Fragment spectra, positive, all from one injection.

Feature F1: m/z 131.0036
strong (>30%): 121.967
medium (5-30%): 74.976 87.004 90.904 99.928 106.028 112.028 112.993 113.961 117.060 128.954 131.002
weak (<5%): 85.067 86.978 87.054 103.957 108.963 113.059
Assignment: Reads as inorganic or metal-containing ion. A better scan would help confirm this. (p = 0.78). Elutes at 6.5 min.

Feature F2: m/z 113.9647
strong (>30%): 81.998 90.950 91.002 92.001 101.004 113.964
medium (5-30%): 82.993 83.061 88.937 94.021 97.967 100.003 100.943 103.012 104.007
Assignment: No annotation. Elutes at 6.6 min.

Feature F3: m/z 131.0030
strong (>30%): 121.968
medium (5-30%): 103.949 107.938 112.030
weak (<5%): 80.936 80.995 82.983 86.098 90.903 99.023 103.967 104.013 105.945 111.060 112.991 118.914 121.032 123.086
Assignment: Reads as inorganic or metal-containing ion. (p = 0.80). Elutes at 6.6 min.

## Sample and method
Organism: Mus musculus
Acquired on: maXis 4G
Study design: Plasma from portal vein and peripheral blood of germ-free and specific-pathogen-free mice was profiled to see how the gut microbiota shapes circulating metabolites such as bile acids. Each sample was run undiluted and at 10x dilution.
Sample metadata: dose: 10x dilution; setting: specific-pathogen-free; material: portal vein blood plasma; extract: methanol
Study: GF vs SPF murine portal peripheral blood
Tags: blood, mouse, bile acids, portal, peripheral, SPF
